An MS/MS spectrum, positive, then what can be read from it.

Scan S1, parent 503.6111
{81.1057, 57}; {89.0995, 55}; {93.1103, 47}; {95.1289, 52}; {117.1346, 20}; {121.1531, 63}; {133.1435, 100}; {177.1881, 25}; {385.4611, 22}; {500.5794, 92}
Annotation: Formula: undetermined. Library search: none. Elutes at 6.5 min.

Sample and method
Sample origin: Homo sapiens
MS platform: maXis
Sample metadata: method: maXis QTOF LC-MS
Dataset: American Gut Project - Subset of High vs Low Plant Eaters - MZmine Processing for FBMN
Keywords: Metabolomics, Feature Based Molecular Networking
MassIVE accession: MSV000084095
